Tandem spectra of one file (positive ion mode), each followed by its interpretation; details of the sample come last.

{"title": 1, "precursor_mz": 256.1749, "charge_state": "1+", "peaks": {"89.0597": [100, "C4H9O2+"],"94.8618": 3,"107.0699": [5, "C4H11O3+"],"112.8591": 3,"120.9867": 4,"126.9480": 3,"133.0859": [52, "C6H13O3+"],"151.0964": [5, "C6H15O4+"],"177.1124": [7, "C8H17O4+ (loss of C2H9NO2)"],"239.1493": [51, "C10H23O6+ (loss of NH3)"]}}
Tentatively pentaethylene glycol, OCCOCCOCCOCCOCCO (C10H22O6, [M+NH4]+). Likely class: Organooxygen compounds. Estimated probability 0.68. RT = 5.7 min.
Structure candidates for C10H22O6 [M+NH4]+, most likely first: pentaethylene glycol, OCCOCCOCCOCCOCCO (68%) | not listed (32%)

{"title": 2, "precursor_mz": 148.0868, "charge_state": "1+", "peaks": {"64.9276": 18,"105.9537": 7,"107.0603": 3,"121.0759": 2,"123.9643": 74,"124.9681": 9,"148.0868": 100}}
Tentative composition C8H10N3+. May be an in-source fragment. RT = 5.8 min

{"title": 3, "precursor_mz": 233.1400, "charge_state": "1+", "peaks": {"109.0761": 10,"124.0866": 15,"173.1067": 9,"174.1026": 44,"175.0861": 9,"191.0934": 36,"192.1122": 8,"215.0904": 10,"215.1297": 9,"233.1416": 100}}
Tentative formulas, best first: C12H17N4O+ 0.88. If right, neutral C12H16N4O, [M+H]+. If C12H17N4O+: fragments: 215.1297 C12H15N4+, 191.0934 C9H11N4O+, 175.0861 C10H11N2O+, 174.1026 C10H12N3+, 173.1067 C11H13N2+, 124.0866 C6H10N3+, 109.0761 C6H9N2+. Mass differences fit H2O to 215.1297, C3H6 to 191.0934. RT = 5.7 min

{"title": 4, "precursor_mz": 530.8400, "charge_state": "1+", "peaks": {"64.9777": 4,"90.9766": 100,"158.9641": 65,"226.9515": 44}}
Reads as salt cluster ion (C5H9O12Cl2Na7K+). Estimated probability 0.85. RT = 5.8 min

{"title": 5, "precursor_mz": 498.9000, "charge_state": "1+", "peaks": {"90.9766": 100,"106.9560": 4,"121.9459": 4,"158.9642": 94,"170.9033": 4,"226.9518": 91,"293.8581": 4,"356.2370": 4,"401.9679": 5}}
Reads as salt cluster ion (C7H3O10F6Na6+). Estimated probability 0.96. RT = 5.7 min

{"title": 6, "precursor_mz": 203.1300, "charge_state": "1+", "peaks": {"77.9716": 5,"121.0761": [6, "C7H9N2+ (loss of C4H6N2)"],"122.0711": [8, "C6H8N3+ (loss of C5H7N)"],"162.1028": [23, "C9H12N3+ (loss of C2H3N)"],"162.9070": 18,"163.0855": 9,"163.0982": [9, "C8H11N4+ (loss of C3H4)"],"186.1026": [23, "C11H12N3+ (loss of NH3)"],"187.0974": [6, "C10H11N4+ (loss of CH4)"],"203.1303": [100, "C11H15N4+ precursor"]}}
Tentative composition C11H15N4+. This scan alone may not settle the call. Estimated probability 0.67. RT = 5.7 min

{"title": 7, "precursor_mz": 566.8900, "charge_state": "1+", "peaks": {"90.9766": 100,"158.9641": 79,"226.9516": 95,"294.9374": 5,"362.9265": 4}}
Reads as inorganic or metal-containing ion. Estimated probability 0.80. RT = 5.8 min

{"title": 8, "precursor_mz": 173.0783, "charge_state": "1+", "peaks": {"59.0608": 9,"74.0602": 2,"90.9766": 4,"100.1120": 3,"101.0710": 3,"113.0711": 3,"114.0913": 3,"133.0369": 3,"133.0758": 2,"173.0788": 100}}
Tentative composition C6H14NaO4+. The call may need more than this one scan. RT = 5.8 min

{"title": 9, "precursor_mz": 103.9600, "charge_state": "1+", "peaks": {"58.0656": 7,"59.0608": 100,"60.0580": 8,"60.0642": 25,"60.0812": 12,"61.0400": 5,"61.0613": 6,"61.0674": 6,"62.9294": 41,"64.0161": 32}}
Not annotated. RT = 5.8 min

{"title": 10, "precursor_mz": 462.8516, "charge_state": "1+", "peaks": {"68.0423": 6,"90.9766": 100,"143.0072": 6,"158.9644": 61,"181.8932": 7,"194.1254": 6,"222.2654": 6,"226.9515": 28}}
Reads as salt cluster ion (C4H8O10Cl2Na6K+). Estimated probability 0.87. RT = 5.6 min

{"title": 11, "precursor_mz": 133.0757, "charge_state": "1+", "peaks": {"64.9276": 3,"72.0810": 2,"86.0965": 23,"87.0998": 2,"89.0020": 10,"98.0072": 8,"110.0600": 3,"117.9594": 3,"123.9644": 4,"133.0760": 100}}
Tentative composition C8H9N2+. This ion alone may not settle the call. RT = 5.8 min

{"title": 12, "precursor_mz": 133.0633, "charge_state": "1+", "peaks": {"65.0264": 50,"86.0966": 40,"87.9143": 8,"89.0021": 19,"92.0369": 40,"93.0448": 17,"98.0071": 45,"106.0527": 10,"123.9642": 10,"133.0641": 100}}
Mass differences fit HCN to 106.0527. RT = 5.6 min

{"title": 13, "precursor_mz": 176.1200, "charge_state": "1+", "peaks": {"82.0526": 32,"94.0527": [17, "C5H6N2+•"],"95.0604": [22, "C5H7N2+ (loss of C5H7N)"],"108.0683": 5,"134.0714": [42, "C7H8N3+ (loss of C3H6)"],"135.0559": 5,"135.0791": [92, "C7H9N3+•"],"136.0999": 4,"161.0824": 6,"176.1186": [100, "C10H14N3+ precursor"]}}
Likely formula C10H13N3 ([M+H]+, ion C10H14N3+). Estimated probability 0.89. RT = 5.7 min

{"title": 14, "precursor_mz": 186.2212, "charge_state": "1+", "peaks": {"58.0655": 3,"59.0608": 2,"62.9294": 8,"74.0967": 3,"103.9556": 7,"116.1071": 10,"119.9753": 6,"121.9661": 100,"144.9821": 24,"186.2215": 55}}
Tentative composition C12H28N+. Much of the strong signal is not assigned to this ion. RT = 5.7 min

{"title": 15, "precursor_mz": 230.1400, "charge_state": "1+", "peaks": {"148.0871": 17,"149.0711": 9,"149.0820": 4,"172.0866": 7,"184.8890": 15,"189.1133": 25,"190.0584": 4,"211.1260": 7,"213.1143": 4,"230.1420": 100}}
Mass differences fit NH3 to 213.1143. RT = 5.7 min

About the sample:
MS platform: Q Exactive
Run type: blank
Method: C18 RP-UHPLC positive mode, Q Exactive
Study: SEED Grants - - Urine
MassIVE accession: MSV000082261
